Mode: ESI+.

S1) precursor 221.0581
moz: 146.0764; ab: 4 / moz: 184.8135; ab: 6 / moz: 185.0818; ab: 23; ann: C10H9N4+ (loss of HCl) / moz: 185.9703; ab: 4 / moz: 186.0899; ab: 44; ann: C10H10N4+• / moz: 187.0932; ab: 25 / moz: 189.0045; ab: 4 / moz: 194.0505; ab: 5 / moz: 221.0597; ab: 100; ann: precursor
ID: Ion C10H10ClN4+, likely [M+H]+ of C10H9ClN4; structure open. This scan alone may not settle the call. RT = 2.5 min

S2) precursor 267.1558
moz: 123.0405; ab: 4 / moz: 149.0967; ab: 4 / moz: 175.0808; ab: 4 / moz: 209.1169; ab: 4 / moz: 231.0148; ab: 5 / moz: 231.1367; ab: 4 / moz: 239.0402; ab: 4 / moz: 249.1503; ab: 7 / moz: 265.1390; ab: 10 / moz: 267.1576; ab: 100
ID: Not annotated. RT = 3.4 min

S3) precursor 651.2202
moz: 184.0717; ab: 11; ann: C9H12O4+• / moz: 241.0749; ab: 12 / moz: 322.0205; ab: 10 / moz: 337.1040; ab: 100; ann: C18H18NaO5+ / moz: 383.7844; ab: 10 / moz: 421.1068; ab: 12; ann: C27H17O5+ / moz: 460.9888; ab: 10 / moz: 533.0049; ab: 12 / moz: 551.9094; ab: 14 / moz: 627.6473; ab: 12
ID: Tentative composition C36H36NaO10+. RT = 5.2 min

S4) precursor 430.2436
moz: 81.0676; ab: 3 / moz: 115.0365; ab: 3 / moz: 159.0634; ab: 11 / moz: 176.0898; ab: 4 / moz: 216.1235; ab: 49; ann: C10H18NO4+ / moz: 236.1220; ab: 4 / moz: 237.8933; ab: 3 / moz: 298.2080; ab: 4 / moz: 428.2310; ab: 4 / moz: 430.2440; ab: 100; ann: precursor
ID: [M+H]+ of C21H35NO8, probably COC(=O)CCC(=O)OCCN1C(C)(C)CC(OC(=O)CCC(=O)OC)CC1(C)C. This scan alone may not settle the call. RT = 2.8 min.
Ranked candidates for C21H35NO8 [M+H]+: 73% COC(=O)CCC(=O)OCCN1C(C)(C)CC(OC(=O)CCC(=O)OC)CC1(C)C; 27% none of these

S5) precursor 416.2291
moz: 84.0781; ab: 3 / moz: 123.1156; ab: 9; ann: C9H15+ / moz: 145.0484; ab: 5; ann: C6H9O4+ / moz: 159.0642; ab: 4; ann: C7H11O4+ / moz: 202.1068; ab: 13; ann: C9H16NO4+ / moz: 216.1221; ab: 25; ann: C10H18NO4+ / moz: 228.1266; ab: 3 / moz: 284.1818; ab: 3 / moz: 332.9425; ab: 3 / moz: 416.2304; ab: 100; ann: precursor
ID: Tentative composition C21H30N5O4+. RT = 2.4 min

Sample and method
Sample: blank injection
